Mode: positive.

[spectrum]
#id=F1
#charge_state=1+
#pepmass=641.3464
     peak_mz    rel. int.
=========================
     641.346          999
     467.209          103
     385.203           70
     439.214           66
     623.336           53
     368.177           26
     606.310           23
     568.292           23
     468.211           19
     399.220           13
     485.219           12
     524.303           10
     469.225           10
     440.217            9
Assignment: Mass differences fit H2O to 623.336, H2O + NH3 to 606.310. No confident formula. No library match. Eluted at 143 s.

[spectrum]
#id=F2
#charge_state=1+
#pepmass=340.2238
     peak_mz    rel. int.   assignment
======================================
     167.155          999  C10H19N2+
     223.145          849 C12H19N2O2+
     195.150          787 C11H19N2O+
     243.171          274 C12H23N2O3+ (C5H7NO lost)
     111.044          266    C6H7O2+
     340.224          234  precursor
     137.046          140
     112.048           86
     224.148           72
     168.158           71
     196.153           71
     147.059           55
     294.062           54
     138.049           47
Assignment: Tentative composition C17H30N3O4+. Estimated probability 0.78. Eluted at 130 s.

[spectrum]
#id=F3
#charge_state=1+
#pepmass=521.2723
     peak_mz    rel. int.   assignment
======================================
     477.283          999 C23H37N6O5+ (CO2 lost)
     364.199          287 C17H26N5O4+
     521.273          205  precursor
     183.124          192  C8H15N4O+
     478.287          177
     460.257          148 C23H34N5O5+ (CH3NO2 lost)
     141.103          120  C7H13N2O+
     418.235          117 C22H32N3O5+
     301.167           93 C16H21N4O2+
     259.109           65 C14H15N2O3+
     321.182           62 C17H25N2O4+
     286.120           57 C15H16N3O3+
     346.188           47 C17H24N5O3+
     231.113           44 C13H15N2O2+
Assignment: Tentative composition C24H37N6O7+. Estimated probability 0.60. Eluted at 151 s.

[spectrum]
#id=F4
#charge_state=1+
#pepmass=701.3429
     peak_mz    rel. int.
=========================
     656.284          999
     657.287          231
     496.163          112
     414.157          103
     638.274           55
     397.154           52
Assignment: Mass differences fit C2H7N to 656.284. No confident formula. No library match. Eluted at 131 s.

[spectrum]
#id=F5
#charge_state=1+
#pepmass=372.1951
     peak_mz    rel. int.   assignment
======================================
     185.111          999  C9H17N2S+
     201.139          884  C13H17N2+
     175.145          725 C8H19N2O2+
     275.143          655 C12H23N2O3S+ (C5H7NO lost)
     199.108          599 C9H15N2O3+
     257.150          561 C12H21N2O4+
     257.129          495 C15H17N2O2+
     229.134          442 C14H17N2O+
     116.053          427   C5H10NS+
     241.101          400 C11H17N2O2S+
     213.106          372 C10H17N2OS+
     100.076          338   C5H10NO+
     201.124          271 C9H17N2O3+
     372.195          257  precursor
Assignment: C17H30N3O4S+; most likely C17H29N3O4S as [M+H]+. No structure assigned. This scan alone may not settle the call. Estimated probability 0.76. Eluted at 155 s.

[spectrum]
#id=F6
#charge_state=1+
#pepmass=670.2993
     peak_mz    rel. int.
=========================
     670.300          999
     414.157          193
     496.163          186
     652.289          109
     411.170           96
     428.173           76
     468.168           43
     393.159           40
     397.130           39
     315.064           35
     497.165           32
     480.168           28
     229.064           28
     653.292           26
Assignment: Mass differences fit H2O to 652.289. No confident formula. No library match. Eluted at 153 s.

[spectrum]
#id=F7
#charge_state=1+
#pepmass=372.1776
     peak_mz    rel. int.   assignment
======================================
     132.102          999  C6H14NO2+
     195.077          276 C9H11N2O3+
     241.082          254 C10H13N2O5+
     213.087          235 C9H13N2O4+
     243.134          128 C11H19N2O4+
     310.039          123
     167.082           76 C8H11N2O2+
     227.140           75 C11H19N2O3+
     129.066           64  C5H9N2O2+
     197.129           54 C10H17N2O2+
     133.105           48
     130.050           47   C5H8NO3+
Assignment: C16H26N3O7+; most likely C16H25N3O7 as [M+H]+. No structure assigned. Estimated probability 0.73. Eluted at 132 s.
Possible structures (probability): Glu-Glu-Ile, CCC(C)C(NC(=O)C(CCC(=O)O)NC(=O)C(N)CCC(=O)O)C(=O)O as [M+H-H2O]+ (0.05) | Glu-Glu-Leu, CC(C)CC(NC(=O)C(CCC(=O)O)NC(=O)C(N)CCC(=O)O)C(=O)O as [M+H-H2O]+ (0.04) | CCC(C)C(NC(=O)C(CCC(=O)O)NC(=O)C1CCC(=O)N1)C(=O)O as [M+H]+ (in silico) (0.04) | none of these (0.87)

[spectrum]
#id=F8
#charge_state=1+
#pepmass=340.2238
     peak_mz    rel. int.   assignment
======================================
     167.155          999  C10H19N2+
     195.150          872 C11H19N2O+
     223.145          807 C12H19N2O2+
     243.171          274 C12H23N2O3+ (C5H7NO lost)
     137.046          233
     340.224          210  precursor
     181.098          117 C9H13N2O2+
     224.148           76
     168.158           73
     209.093           70 C10H13N2O3+
     138.049           70
     317.130           68
     132.102           61  C6H14NO2+
     196.153           59
Assignment: Tentative composition C17H30N3O4+. Estimated probability 0.78. Eluted at 135 s.

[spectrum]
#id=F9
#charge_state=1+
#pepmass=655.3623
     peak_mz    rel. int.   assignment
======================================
     655.362          999  precursor
     467.209          121
     385.204           56 C12H29N6O8+
     637.353           52 C28H50N6NaO9+ (H2O lost)
     439.214           44
     368.178           38 C12H26N5O8+
     414.157           32
     638.272           27
     620.326           26
     129.102           25  C6H13N2O+
     496.164           23
     116.071           22  C5H10NO2+
     538.318           22
     110.072           19    C5H8N3+
Assignment: Tentative composition C28H52N6NaO10+. Another ion of the same compound would help confirm this. Estimated probability 0.72. Eluted at 160 s.

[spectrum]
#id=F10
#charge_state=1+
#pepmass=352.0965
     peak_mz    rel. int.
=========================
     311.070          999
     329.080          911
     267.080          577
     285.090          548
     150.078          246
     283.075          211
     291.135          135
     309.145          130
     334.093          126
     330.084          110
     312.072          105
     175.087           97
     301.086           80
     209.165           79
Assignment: Low-mass fragments fit 150.078 C6H8N5+. No confident formula. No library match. Eluted at 145 s.

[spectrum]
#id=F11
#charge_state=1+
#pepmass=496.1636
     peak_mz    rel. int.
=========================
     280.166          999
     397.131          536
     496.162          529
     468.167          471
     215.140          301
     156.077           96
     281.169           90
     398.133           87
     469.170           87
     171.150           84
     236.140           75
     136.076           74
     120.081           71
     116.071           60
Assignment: Low-mass fragments fit 171.150 C9H19N2O+, 156.077 C6H10N3O2+, 136.076 C8H10NO+, 120.081 C8H10N+, 116.071 C5H10NO2+. No confident formula. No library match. Eluted at 154 s.

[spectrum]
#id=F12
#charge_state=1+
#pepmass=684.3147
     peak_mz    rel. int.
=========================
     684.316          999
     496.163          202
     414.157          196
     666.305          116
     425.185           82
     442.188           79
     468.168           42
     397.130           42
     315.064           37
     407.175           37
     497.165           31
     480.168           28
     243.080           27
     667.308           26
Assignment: Mass differences fit H2O to 666.305. Ranked ion formulas (unconfirmed): C32H50N3O11S+, score 0.08. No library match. Eluted at 168 s.

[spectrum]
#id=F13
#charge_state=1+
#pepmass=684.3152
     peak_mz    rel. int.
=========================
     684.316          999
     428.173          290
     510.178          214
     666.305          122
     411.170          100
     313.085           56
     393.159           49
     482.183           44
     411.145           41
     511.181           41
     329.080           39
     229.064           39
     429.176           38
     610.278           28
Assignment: Mass differences fit H2O to 666.305. Ranked ion formulas (unconfirmed): C32H50N3O11S+, score 0.13. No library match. Eluted at 163 s.

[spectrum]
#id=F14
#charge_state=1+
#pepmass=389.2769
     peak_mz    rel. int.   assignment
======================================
     201.124          999 C9H17N2O3+
     189.160          417 C9H21N2O2+
     271.166          151 C13H23N2O4+
     389.276          137  precursor
     154.087           70  C8H12NO2+
     165.103           63  C9H13N2O+
     100.039           59   C4H6NO2+
     202.127           58
     116.071           44  C5H10NO2+
     102.092           43   C5H12NO+
     215.140           34
     190.163           34
     132.102           33
     129.103           32
Assignment: Tentatively CCCC(=O)N(O)CCCCCNC(=O)CCC(=O)N(O)CCCCCN or a related isomer (C18H36N4O5, [M+H]+). Class: Fatty Acyls. Estimated probability 0.52. Eluted at 130 s.
Possible structures for C18H36N4O5 [M+H]+ (probability): CCCC(=O)N(O)CCCCCNC(=O)CCC(=O)N(O)CCCCCN (0.32) | none of these (0.68)

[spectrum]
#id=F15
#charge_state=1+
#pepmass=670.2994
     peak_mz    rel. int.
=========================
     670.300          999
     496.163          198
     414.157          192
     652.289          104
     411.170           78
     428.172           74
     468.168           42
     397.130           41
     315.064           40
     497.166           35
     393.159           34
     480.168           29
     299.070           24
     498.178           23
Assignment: Mass differences fit H2O to 652.289. No confident formula. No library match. Eluted at 164 s.

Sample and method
Organism or sample type: Mucilaginibacter sp. YR332
MS platform: Q Exactive
Sample: extract: methanol-water (1:1); material: culture supernatant; medium: R2A; method: C18 reverse phase, positive mode, Q Exactive; strain: Mucilaginibacter sp. YR332
Data set: Populus trees 153 microbial isolates
